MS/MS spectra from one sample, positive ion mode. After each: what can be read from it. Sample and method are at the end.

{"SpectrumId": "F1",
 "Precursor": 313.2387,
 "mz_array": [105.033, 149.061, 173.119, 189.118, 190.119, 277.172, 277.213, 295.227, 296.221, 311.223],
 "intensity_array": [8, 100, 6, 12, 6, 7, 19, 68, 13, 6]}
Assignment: Ion formula C18H33O4+; adduct and structure open. This scan alone may not settle the call. RT = 5.3 min.
Peak assignments: m/z 295.227 C18H31O3+; m/z 277.213 C18H29O2+; m/z 149.061 C9H9O2+; m/z 105.033 C7H5O+

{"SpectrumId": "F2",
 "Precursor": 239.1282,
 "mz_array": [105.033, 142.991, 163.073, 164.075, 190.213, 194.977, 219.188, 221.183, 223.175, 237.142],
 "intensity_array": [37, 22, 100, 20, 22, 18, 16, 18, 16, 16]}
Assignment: Ion formula C13H19O4+; adduct and structure open. This scan alone may not settle the call. Some main peaks are unassigned, so the spectrum may be mixed. RT = 5.3 min

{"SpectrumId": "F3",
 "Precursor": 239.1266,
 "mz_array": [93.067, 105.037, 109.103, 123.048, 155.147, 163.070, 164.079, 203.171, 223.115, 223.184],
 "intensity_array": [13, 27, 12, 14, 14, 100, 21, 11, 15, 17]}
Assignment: Ion formula C13H19O4+; adduct and structure open. This scan alone may not settle the call. Some main peaks are unassigned, so the spectrum may be mixed. RT = 5.3 min

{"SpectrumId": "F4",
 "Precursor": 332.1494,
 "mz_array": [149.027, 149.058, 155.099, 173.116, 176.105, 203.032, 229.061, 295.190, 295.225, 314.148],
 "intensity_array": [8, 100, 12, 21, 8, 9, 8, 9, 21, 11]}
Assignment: Ion formula probably C18H22NO5+. This scan alone may not settle the call. RT = 5.3 min.
Peak assignments: m/z 203.032 C11H7O4+; m/z 173.116 C9H17O3+; m/z 149.058 C9H9O2+

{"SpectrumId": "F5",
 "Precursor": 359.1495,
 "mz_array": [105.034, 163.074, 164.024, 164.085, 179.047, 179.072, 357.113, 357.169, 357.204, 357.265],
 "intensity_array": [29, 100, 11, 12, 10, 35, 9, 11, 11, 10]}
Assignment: Ion formula probably C20H23O6+. RT = 5.3 min.
Peak assignments: m/z 179.072 C10H11O3+; m/z 163.074 C10H11O2+; m/z 105.034 C7H5O+

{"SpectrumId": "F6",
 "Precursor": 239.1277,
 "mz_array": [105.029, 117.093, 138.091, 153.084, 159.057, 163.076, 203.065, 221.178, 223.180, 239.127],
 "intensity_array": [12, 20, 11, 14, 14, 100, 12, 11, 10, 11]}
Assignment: C13H19O4+; most likely C13H18O4 as [M+H]+. No structure assigned. Class: Benzene and substituted derivatives. This scan alone may not settle the call. RT = 5.3 min.
Peak assignments: m/z 239.127 precursor; m/z 163.076 C10H11O2+; m/z 117.093 C6H13O2+
Ranked candidates for C13H18O4 [M+H]+: 1-(2-hydroxypropoxy)propan-2-yl benzoate, CC(O)COCC(C)OC(=O)c1ccccc1: 0.30; 3-(3-hydroxypropoxy)propyl benzoate, O=C(OCCCOCCCO)c1ccccc1: 0.11; 2-(2-hydroxypropoxy)propyl benzoate, CC(O)COC(C)COC(=O)c1ccccc1: 0.05; 1-(1-hydroxypropan-2-yloxy)propan-2-yl benzoate, CC(CO)OCC(C)OC(=O)c1ccccc1: 0.05; 2-(1-hydroxypropan-2-yloxy)propyl benzoate, CC(CO)OC(C)COC(=O)c1ccccc1: 0.03; other: 0.46

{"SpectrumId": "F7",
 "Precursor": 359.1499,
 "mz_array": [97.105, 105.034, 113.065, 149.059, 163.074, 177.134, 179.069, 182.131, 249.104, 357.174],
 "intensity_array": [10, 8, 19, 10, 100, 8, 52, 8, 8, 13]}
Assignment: C20H23O6+; most likely C20H22O6 as [M+H]+. No structure assigned. This scan alone may not settle the call. RT = 5.4 min.
Peak assignments: m/z 179.069 C10H11O3+; m/z 163.074 C10H11O2+; m/z 149.059 C9H9O2+; m/z 105.034 C7H5O+

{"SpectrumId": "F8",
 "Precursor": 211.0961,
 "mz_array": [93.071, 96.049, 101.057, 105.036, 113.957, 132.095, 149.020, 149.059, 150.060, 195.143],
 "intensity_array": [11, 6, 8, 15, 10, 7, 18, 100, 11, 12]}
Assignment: [M+H]+ of C11H14O4, probably 2-(2-Hydroxyethoxy)ethyl benzoate, O=C(OCCOCCO)c1ccccc1. Class: Benzene and substituted derivatives. This scan alone may not settle the call. RT = 5.4 min.
Peak assignments: m/z 149.059 C9H9O2+; m/z 93.071 C7H9+
Ranked candidates for C11H14O4 [M+H]+: 2-(2-Hydroxyethoxy)ethyl benzoate, O=C(OCCOCCO)c1ccccc1: 0.71; other: 0.29

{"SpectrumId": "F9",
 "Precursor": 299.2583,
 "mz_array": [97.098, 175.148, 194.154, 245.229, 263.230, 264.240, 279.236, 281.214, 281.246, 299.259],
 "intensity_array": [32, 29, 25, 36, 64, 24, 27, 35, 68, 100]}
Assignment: Ion formula probably C18H35O3+. Some main peaks are unassigned, so the spectrum may be mixed. RT = 5.5 min

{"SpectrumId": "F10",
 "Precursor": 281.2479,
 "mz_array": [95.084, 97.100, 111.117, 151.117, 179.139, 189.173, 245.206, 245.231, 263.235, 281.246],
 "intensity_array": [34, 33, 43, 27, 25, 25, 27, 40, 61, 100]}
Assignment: Ion formula probably C18H33O2+. Some main peaks are unassigned, so the spectrum may be mixed. RT = 5.5 min

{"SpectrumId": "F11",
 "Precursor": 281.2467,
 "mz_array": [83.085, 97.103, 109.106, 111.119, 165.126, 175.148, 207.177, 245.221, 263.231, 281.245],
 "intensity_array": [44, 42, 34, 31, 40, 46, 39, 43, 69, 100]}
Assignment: Ion formula probably C18H33O2+. Some main peaks are unassigned, so the spectrum may be mixed. RT = 5.5 min

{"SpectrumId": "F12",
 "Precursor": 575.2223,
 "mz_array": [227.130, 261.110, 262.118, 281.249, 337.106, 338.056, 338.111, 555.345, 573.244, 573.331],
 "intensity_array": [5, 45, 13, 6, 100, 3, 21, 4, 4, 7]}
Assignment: Ion formula probably C31H36NaO9+. RT = 5.5 min

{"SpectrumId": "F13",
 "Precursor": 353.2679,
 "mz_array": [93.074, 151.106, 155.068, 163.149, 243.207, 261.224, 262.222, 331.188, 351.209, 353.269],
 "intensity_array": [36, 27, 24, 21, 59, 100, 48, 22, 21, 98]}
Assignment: Ion formula probably C21H37O4+. Some main peaks are unassigned, so the spectrum may be mixed. RT = 5.5 min

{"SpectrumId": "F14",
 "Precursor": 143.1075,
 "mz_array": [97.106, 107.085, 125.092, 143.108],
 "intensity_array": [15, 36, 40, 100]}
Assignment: Ion formula C8H15O2+; adduct and structure open. This scan alone may not settle the call. RT = 5.5 min

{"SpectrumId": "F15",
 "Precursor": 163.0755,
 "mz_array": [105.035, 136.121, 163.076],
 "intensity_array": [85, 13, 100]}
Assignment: Ion formula C10H11O2+; adduct and structure open. This scan alone may not settle the call. RT = 5.5 min.
Peak assignments: m/z 163.076 precursor; m/z 105.035 C7H5O+
Ranked candidates: Allyl benzoate, C=CCOC(=O)c1ccccc1 as [M+H]+: 0.34; Benzoylacetone, CC(=O)CC(=O)c1ccccc1 as [M+H]+: 0.10; 3-hydroxypropyl benzoate, O=C(OCCCO)c1ccccc1 as [M+H-H2O]+: 0.05; other: 0.51

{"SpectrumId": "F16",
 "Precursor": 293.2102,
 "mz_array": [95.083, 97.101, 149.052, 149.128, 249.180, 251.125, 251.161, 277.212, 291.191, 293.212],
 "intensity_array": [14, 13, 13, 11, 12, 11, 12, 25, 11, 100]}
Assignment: Ion formula probably C18H29O3+. This scan alone may not settle the call. RT = 5.5 min

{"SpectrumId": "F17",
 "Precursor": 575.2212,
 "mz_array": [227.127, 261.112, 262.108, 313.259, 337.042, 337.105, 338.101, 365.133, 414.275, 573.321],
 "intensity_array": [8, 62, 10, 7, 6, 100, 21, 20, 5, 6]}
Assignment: Ion formula probably C31H36NaO9+. RT = 5.5 min.
Peak assignments: m/z 365.133 C20H22NaO5+

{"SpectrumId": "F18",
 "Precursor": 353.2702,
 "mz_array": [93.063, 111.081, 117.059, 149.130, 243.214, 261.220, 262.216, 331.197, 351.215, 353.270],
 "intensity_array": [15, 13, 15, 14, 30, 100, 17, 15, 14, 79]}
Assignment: Ion formula probably C21H37O4+. RT = 5.5 min

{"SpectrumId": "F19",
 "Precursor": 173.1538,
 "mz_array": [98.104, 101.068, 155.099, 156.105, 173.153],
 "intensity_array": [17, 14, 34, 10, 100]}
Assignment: Ion formula probably C10H21O2+. This scan alone may not settle the call. RT = 5.5 min

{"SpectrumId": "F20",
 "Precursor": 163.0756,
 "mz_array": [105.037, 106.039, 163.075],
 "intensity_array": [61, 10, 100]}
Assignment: Ion formula C10H11O2+; adduct and structure open. This scan alone may not settle the call. RT = 5.6 min

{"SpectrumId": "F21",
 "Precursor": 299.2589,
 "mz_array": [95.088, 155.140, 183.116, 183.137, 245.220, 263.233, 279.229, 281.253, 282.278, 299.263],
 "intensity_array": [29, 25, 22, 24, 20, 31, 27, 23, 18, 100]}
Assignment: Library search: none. No formula scored well. RT = 5.6 min

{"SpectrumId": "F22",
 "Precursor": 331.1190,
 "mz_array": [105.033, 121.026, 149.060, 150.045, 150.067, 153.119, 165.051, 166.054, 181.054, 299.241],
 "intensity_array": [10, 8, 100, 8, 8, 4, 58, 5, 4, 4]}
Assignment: C18H19O6+; most likely C18H18O6 as [M+H]+. No structure assigned. Class: Benzene and substituted derivatives. This scan alone may not settle the call. RT = 5.6 min.
Peak assignments: m/z 149.060 C9H9O2+; m/z 105.033 C7H5O+
Ranked candidates for C18H18O6 [M+H]+: O=C(OCCOCCOC(=O)c1ccc(O)cc1)c1ccccc1 (in silico): 0.07; O=C(OCCOCCOC(=O)c1ccccc1O)c1ccccc1 (in silico): 0.04; other: 0.89

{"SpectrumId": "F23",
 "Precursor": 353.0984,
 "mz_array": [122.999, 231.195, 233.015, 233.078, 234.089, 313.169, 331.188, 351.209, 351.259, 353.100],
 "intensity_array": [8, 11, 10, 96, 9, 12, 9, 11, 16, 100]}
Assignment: Ion formula probably C18H18NaO6+. RT = 5.6 min.
Ranked candidates for C18H18O6 [M+Na]+: 3-(2-hydroxybenzoyl)oxybutyl 2-hydroxybenzoate, CC(CCOC(=O)c1ccccc1O)OC(=O)c1ccccc1O: 0.10; other: 0.90

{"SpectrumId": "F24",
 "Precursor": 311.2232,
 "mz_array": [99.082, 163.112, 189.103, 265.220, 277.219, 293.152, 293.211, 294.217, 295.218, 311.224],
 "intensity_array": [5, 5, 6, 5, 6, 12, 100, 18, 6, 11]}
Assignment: C18H31O4+; most likely C18H30O4 as [M+H]+. No structure assigned. RT = 5.6 min.
Peak assignments: m/z 311.224 precursor; m/z 293.211 C18H29O3+; m/z 163.112 C11H15O+; m/z 99.082 C6H11O+

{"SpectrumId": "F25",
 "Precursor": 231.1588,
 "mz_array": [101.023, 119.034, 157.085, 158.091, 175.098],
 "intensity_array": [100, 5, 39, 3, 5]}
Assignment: [M+H]+ of C12H22O4, probably Dibutyl succinate, CCCCOC(=O)CCC(=O)OCCCC. Class: Fatty Acyls. RT = 5.7 min.
Peak assignments: m/z 175.098 C8H15O4+; m/z 157.085 C8H13O3+; m/z 119.034 C4H7O4+; m/z 101.023 C4H5O3+
Ranked candidates for C12H22O4 [M+H]+: Dibutyl succinate, CCCCOC(=O)CCC(=O)OCCCC: 0.82; other: 0.18

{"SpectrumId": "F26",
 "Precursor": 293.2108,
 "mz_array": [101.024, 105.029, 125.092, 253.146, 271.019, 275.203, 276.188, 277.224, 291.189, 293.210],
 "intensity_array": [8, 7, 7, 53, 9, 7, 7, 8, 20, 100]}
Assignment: Ion formula probably C18H29O3+. This scan alone may not settle the call. RT = 5.7 min

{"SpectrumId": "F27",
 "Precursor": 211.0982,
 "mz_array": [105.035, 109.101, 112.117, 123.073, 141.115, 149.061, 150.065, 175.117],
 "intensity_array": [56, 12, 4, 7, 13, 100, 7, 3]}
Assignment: [M+H]+ of C11H14O4, probably 2-(2-Hydroxyethoxy)ethyl benzoate, O=C(OCCOCCO)c1ccccc1. Class: Benzene and substituted derivatives. RT = 5.7 min.
Peak assignments: m/z 149.061 C9H9O2+; m/z 109.101 C8H13+; m/z 105.035 C7H5O+ benzoyl
Ranked candidates for C11H14O4 [M+H]+: 2-(2-Hydroxyethoxy)ethyl benzoate, O=C(OCCOCCO)c1ccccc1: 0.74; other: 0.26

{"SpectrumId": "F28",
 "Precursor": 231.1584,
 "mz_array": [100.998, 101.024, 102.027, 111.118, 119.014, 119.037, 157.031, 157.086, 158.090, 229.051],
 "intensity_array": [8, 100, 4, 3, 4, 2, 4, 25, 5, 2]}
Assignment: [M+H]+ of C12H22O4, probably Dibutyl succinate, CCCCOC(=O)CCC(=O)OCCCC. Class: Fatty Acyls. RT = 5.7 min.
Peak assignments: m/z 157.086 C8H13O3+; m/z 101.024 C4H5O3+
Ranked candidates for C12H22O4 [M+H]+: Dibutyl succinate, CCCCOC(=O)CCC(=O)OCCCC: 0.81; other: 0.19

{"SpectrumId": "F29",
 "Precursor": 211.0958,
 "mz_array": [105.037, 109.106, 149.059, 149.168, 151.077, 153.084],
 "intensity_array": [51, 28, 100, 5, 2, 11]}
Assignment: [M+H]+ of C11H14O4, probably 2-(2-Hydroxyethoxy)ethyl benzoate, O=C(OCCOCCO)c1ccccc1. Class: Benzene and substituted derivatives. This scan alone may not settle the call. RT = 5.7 min.
Peak assignments: m/z 149.059 C9H9O2+
Ranked candidates for C11H14O4 [M+H]+: 2-(2-Hydroxyethoxy)ethyl benzoate, O=C(OCCOCCO)c1ccccc1: 0.71; other: 0.29

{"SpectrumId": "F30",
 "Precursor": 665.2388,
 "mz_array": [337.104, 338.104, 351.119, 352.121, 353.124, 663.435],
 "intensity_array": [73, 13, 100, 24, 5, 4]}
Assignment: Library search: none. Ranked ion formulas (unconfirmed): C30H42NaO15+, score 0.09. RT = 5.7 min

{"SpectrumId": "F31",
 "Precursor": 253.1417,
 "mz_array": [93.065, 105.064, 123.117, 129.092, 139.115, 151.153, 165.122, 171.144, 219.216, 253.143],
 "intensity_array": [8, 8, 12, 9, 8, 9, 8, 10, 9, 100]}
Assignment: Ion formula probably C12H22NaO4+. This ion alone may not settle the call. RT = 5.8 min

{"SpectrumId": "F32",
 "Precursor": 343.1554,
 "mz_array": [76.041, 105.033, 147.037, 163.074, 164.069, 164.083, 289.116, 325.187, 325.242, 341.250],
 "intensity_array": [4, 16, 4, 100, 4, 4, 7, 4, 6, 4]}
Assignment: [M+H]+ of C20H22O5; best candidate, uncertain: Di(propylene glycol) dibenzoate, CC(COCC(C)OC(=O)c1ccccc1)OC(=O)c1ccccc1. RT = 5.8 min.
Peak assignments: m/z 163.074 C10H11O2+; m/z 105.033 C7H5O+
Ranked candidates for C20H22O5 [M+H]+: Di(propylene glycol) dibenzoate, CC(COCC(C)OC(=O)c1ccccc1)OC(=O)c1ccccc1: 0.54; 3-(3-benzoyloxypropoxy)propyl benzoate, O=C(OCCCOCCCOC(=O)c1ccccc1)c1ccccc1: 0.06; 2-(2-benzoyloxypropoxy)propyl benzoate, CC(COC(=O)c1ccccc1)OCC(C)OC(=O)c1ccccc1: 0.04; other: 0.36

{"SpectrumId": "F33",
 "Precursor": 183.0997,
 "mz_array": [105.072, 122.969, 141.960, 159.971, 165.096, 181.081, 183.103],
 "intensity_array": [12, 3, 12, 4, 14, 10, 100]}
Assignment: Ion formula probably C10H15O3+. May be an in-source fragment. RT = 5.8 min

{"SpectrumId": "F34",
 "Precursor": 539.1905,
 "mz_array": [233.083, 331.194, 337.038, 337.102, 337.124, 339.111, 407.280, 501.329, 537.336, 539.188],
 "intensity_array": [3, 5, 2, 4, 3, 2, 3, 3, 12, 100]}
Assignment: Ion formula C27H32NaO10+; adduct and structure open. This ion alone may not settle the call. RT = 5.8 min

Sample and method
Source given for the study: environmental samples
Acquired on: maXis
Sample metadata: setting: semi-arid steppe facility; material: soil swab near human cadaver; treatment: cadaver decomposition; method: reverse phase C18, positive ESI, maXis II
Study: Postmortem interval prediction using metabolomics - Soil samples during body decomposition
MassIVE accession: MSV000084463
